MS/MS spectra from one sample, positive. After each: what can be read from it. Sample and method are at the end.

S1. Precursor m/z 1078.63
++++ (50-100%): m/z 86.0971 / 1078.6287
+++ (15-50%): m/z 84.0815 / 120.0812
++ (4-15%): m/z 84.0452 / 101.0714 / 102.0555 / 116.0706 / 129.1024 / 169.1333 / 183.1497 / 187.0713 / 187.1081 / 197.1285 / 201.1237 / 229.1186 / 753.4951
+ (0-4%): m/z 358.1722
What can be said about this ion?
Fragments with one fitting formula: 129.1024 C6H13N2O+, 116.0706 C5H10NO2+, 102.0555 C4H8NO2+, 101.0714 C4H9N2O+, 86.0971 C5H12N+, 84.0815 C5H10N+, 84.0452 C4H6NO+. No formula scored well. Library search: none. Retention 8.3 min.

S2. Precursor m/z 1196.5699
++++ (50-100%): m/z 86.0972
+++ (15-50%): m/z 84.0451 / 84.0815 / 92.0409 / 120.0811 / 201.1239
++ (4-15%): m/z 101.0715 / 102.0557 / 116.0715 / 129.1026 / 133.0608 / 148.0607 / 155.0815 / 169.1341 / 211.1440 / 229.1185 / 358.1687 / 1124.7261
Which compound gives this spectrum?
Fragments with one fitting formula: 169.1341 C9H17N2O+, 129.1026 C6H13N2O+, 116.0715 C5H10NO2+, 102.0557 C4H8NO2+, 101.0715 C4H9N2O+, 86.0972 C5H12N+, 84.0815 C5H10N+, 84.0451 C4H6NO+. No formula scored well. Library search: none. Retention 8.3 min.

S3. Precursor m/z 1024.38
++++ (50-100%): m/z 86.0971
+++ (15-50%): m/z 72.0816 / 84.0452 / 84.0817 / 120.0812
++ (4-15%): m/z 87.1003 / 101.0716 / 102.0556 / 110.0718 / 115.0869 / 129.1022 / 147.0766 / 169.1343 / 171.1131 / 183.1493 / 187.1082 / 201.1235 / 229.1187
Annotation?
Fragments with one fitting formula: 115.0869 C5H11N2O+, 102.0556 C4H8NO2+, 101.0716 C4H9N2O+, 86.0971 C5H12N+, 84.0817 C5H10N+, 84.0452 C4H6NO+, 72.0816 C4H10N+. No formula scored well. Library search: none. Retention 8.3 min.

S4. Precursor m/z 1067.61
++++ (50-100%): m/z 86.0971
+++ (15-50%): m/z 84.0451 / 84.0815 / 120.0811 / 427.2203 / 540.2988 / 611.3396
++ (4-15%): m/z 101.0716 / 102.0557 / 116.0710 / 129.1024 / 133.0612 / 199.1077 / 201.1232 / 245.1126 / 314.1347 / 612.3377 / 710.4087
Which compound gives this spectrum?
Fragments with one fitting formula: 116.0710 C5H10NO2+, 102.0557 C4H8NO2+, 101.0716 C4H9N2O+, 86.0971 C5H12N+, 84.0815 C5H10N+, 84.0451 C4H6NO+. No formula scored well. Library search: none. Retention 8.3 min.

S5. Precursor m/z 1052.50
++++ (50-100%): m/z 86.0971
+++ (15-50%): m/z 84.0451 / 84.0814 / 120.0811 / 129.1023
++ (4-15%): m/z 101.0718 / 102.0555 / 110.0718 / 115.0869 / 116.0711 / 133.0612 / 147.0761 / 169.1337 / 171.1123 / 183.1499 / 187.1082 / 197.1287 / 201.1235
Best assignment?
Fragments with one fitting formula: 116.0711 C5H10NO2+, 115.0869 C5H11N2O+, 102.0555 C4H8NO2+, 101.0718 C4H9N2O+, 86.0971 C5H12N+, 84.0814 C5H10N+, 84.0451 C4H6NO+. No formula scored well. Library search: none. Retention 8.3 min.

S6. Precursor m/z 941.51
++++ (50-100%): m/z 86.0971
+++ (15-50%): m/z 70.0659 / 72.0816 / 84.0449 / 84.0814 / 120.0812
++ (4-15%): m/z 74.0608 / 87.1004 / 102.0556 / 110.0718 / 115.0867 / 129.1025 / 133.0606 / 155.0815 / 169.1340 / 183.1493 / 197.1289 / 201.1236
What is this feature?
Fragments with one fitting formula: 169.1340 C9H17N2O+, 129.1025 C6H13N2O+, 115.0867 C5H11N2O+, 102.0556 C4H8NO2+, 86.0971 C5H12N+, 84.0814 C5H10N+, 84.0449 C4H6NO+, 74.0608 C3H8NO+, 72.0816 C4H10N+, 70.0659 C4H8N+. No formula scored well. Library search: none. Retention 8.3 min.

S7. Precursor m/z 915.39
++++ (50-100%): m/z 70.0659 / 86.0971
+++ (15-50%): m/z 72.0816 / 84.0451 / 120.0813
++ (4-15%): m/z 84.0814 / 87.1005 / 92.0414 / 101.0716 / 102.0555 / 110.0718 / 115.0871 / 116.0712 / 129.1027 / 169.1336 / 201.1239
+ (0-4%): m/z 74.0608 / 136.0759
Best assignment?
Fragments with one fitting formula: 129.1027 C6H13N2O+, 115.0871 C5H11N2O+, 110.0718 C5H8N3+, 102.0555 C4H8NO2+, 101.0716 C4H9N2O+, 86.0971 C5H12N+, 84.0814 C5H10N+, 84.0451 C4H6NO+, 72.0816 C4H10N+, 70.0659 C4H8N+. No formula scored well. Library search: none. Retention 8.3 min.

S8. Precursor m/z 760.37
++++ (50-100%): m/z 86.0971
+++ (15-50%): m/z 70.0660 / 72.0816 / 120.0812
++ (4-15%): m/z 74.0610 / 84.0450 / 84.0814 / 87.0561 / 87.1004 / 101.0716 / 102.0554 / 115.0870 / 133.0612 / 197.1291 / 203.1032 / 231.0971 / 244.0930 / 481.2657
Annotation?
Fragments with one fitting formula: 86.0971 C5H12N+, 84.0814 C5H10N+, 84.0450 C4H6NO+, 74.0610 C3H8NO+, 72.0816 C4H10N+, 70.0660 C4H8N+. No formula scored well. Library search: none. Retention 8.3 min.

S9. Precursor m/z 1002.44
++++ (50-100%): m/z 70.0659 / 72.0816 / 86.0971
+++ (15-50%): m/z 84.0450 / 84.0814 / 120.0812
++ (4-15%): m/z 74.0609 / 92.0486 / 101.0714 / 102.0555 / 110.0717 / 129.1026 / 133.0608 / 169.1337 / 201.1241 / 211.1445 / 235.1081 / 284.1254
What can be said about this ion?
Fragments with one fitting formula: 129.1026 C6H13N2O+, 110.0717 C5H8N3+, 102.0555 C4H8NO2+, 101.0714 C4H9N2O+, 86.0971 C5H12N+, 84.0814 C5H10N+, 84.0450 C4H6NO+, 74.0609 C3H8NO+, 72.0816 C4H10N+, 70.0659 C4H8N+. No formula scored well. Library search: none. Retention 8.3 min.

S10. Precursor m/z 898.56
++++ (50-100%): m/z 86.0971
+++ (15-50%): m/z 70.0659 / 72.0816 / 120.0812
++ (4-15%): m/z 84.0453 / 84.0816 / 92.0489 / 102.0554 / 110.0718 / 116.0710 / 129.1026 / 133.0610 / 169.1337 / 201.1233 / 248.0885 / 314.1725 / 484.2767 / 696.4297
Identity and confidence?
Fragments with one fitting formula: 129.1026 C6H13N2O+, 116.0710 C5H10NO2+, 102.0554 C4H8NO2+, 86.0971 C5H12N+, 84.0816 C5H10N+, 84.0453 C4H6NO+, 72.0816 C4H10N+, 70.0659 C4H8N+. No formula scored well. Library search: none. Retention 8.3 min.

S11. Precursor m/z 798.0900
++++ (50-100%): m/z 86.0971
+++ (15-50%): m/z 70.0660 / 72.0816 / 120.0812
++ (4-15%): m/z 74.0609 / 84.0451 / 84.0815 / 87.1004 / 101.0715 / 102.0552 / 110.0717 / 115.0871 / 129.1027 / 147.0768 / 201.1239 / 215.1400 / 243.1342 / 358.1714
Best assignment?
Fragments with one fitting formula: 147.0768 C5H11N2O3+, 129.1027 C6H13N2O+, 115.0871 C5H11N2O+, 110.0717 C5H8N3+, 102.0552 C4H8NO2+, 86.0971 C5H12N+, 84.0815 C5H10N+, 84.0451 C4H6NO+, 74.0609 C3H8NO+, 72.0816 C4H10N+, 70.0660 C4H8N+. No formula scored well. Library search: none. Retention 8.3 min.

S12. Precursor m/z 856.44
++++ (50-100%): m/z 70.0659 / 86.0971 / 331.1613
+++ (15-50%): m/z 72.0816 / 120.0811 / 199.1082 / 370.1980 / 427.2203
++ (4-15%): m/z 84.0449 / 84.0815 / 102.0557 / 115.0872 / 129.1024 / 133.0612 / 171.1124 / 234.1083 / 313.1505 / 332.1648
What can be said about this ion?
Fragments with one fitting formula: 129.1024 C6H13N2O+, 115.0872 C5H11N2O+, 102.0557 C4H8NO2+, 86.0971 C5H12N+, 84.0815 C5H10N+, 84.0449 C4H6NO+, 72.0816 C4H10N+, 70.0659 C4H8N+. No formula scored well. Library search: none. Retention 8.4 min.

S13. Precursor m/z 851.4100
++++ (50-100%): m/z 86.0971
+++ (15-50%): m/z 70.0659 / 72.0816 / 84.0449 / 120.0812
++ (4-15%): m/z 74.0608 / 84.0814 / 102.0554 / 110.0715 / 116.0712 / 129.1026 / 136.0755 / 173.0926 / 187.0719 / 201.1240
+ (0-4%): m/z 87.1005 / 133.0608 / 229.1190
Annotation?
Fragments with one fitting formula: 129.1026 C6H13N2O+, 116.0712 C5H10NO2+, 110.0715 C5H8N3+, 102.0554 C4H8NO2+, 86.0971 C5H12N+, 84.0814 C5H10N+, 84.0449 C4H6NO+, 74.0608 C3H8NO+, 72.0816 C4H10N+, 70.0659 C4H8N+. No formula scored well. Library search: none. Retention 8.4 min.

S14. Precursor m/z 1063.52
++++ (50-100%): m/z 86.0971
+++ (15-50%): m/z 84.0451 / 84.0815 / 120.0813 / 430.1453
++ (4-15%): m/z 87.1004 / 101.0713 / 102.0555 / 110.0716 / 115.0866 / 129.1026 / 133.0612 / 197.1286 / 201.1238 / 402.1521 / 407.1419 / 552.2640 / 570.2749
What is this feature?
Fragments with one fitting formula: 129.1026 C6H13N2O+, 110.0716 C5H8N3+, 102.0555 C4H8NO2+, 101.0713 C4H9N2O+, 86.0971 C5H12N+, 84.0815 C5H10N+, 84.0451 C4H6NO+. No formula scored well. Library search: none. Retention 8.4 min.

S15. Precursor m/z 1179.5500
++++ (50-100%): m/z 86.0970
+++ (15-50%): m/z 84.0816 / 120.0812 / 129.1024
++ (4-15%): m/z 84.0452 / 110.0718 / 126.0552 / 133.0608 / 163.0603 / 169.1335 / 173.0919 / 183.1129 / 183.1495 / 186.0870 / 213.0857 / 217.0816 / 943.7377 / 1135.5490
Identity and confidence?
Fragments with one fitting formula: 173.0919 C7H13N2O3+, 126.0552 C6H8NO2+, 86.0970 C5H12N+, 84.0816 C5H10N+, 84.0452 C4H6NO+. No formula scored well. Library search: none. Retention 8.4 min.

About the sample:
Source: Nostoc punctiforme
MS platform: Q Exactive
Preparation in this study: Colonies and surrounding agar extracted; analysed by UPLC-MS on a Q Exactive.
Sample metadata: strain: ATCC 29133 (PCC 73102); genotype: wild type
Data set: Nostoc punctiforme ATCC 29133
